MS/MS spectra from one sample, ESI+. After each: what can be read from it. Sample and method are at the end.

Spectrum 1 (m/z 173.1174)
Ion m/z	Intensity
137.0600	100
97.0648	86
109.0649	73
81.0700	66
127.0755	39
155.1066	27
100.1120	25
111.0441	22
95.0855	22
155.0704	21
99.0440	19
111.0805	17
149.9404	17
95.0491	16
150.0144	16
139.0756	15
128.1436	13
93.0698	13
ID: C9H17O3+; most likely C9H16O3 as [M+H]+. No structure assigned. RT = 81 s.
Assigned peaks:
m/z 81.0700 C6H9+
m/z 93.0698 C7H9+
m/z 95.0491 C6H7O+
m/z 95.0855 C7H11+
m/z 97.0648 C6H9O+
m/z 99.0440 C5H7O2+
m/z 109.0649 C7H9O+
m/z 111.0441 C6H7O2+
m/z 111.0805 C7H11O+
m/z 127.0755 C7H11O2+
m/z 139.0756 C8H11O2+
m/z 155.1066 C9H15O2+

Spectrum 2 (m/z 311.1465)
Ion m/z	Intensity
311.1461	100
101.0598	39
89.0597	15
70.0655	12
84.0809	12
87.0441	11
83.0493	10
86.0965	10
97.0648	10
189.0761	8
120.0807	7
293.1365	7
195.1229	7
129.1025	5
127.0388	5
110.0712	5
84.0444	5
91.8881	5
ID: Losses from the precursor: H2O to 293.1365. Small ions: 129.1025 C6H13N2O+, 127.0388 C6H7O3+, 120.0807 C8H10N+, 110.0712 C5H8N3+, 101.0598 C5H9O2+, 97.0648 C6H9O+, 89.0597 C4H9O2+, 87.0441 C4H7O2+, 86.0965 C5H12N+, 84.0809 C5H10N+, 84.0444 C4H6NO+, 83.0493 C5H7O+, 70.0655 C4H8N+. Often a marker: 120.0807 (phenylalanine immonium), 89.0597 (polyethylene glycol unit), 86.0965 (leucine or isoleucine immonium); isomers are possible. Tentative formulas, best first: C12H19N6O4+ 0.21. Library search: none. RT = 124 s

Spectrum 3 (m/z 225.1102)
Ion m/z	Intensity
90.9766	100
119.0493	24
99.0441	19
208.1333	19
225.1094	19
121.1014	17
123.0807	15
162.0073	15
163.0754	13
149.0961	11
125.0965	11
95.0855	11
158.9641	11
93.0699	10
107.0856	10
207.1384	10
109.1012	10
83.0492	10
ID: Small ions: 125.0965 C8H13O+, 109.1012 C8H13+, 99.0441 C5H7O2+, 95.0855 C7H11+, 93.0699 C7H9+, 83.0492 C5H7O+. No formula scored well. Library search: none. RT = 217 s

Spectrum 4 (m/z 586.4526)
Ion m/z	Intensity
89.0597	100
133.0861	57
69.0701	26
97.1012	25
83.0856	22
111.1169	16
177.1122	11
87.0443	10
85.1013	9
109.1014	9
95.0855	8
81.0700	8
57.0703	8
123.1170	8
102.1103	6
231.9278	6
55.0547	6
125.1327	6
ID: Tentatively CCCCCCCCCCCOCCOCCOCCOCCOCCOCCOCCOCCOCCO or a related isomer (C29H60O10, [M+NH4]+). RT = 274 s.
Assigned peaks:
m/z 55.0547 C4H7+
m/z 57.0703 C4H9+
m/z 69.0701 C5H9+
m/z 81.0700 C6H9+
m/z 83.0856 C6H11+
m/z 85.1013 C6H13+
m/z 87.0443 C4H7O2+
m/z 89.0597 C4H9O2+
m/z 95.0855 C7H11+
m/z 97.1012 C7H13+
m/z 109.1014 C8H13+
m/z 111.1169 C8H15+
m/z 123.1170 C9H15+
m/z 125.1327 C9H17+
m/z 133.0861 C6H13O3+
m/z 177.1122 C8H17O4+
Ranked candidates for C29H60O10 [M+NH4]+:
0.11 CCCCCCCCCCCC(O)COCCOCCOCCOCCOCCOCCOCCOCCO (in silico)
0.05 CCCCCCCCCCCOCCOCCOCCOCCOCCOCCOCCOCCOCCO
0.84 something else

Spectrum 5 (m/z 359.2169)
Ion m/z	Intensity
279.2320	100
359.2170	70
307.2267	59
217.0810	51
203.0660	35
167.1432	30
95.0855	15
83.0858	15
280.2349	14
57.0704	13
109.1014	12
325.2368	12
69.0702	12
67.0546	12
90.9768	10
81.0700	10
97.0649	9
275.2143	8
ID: Small ions: 167.1432 C11H19O+, 109.1014 C8H13+, 97.0649 C6H9O+, 95.0855 C7H11+, 83.0858 C6H11+, 81.0700 C6H9+, 69.0702 C5H9+, 67.0546 C5H7+, 57.0704 C4H9+. No formula scored well. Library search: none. RT = 313 s
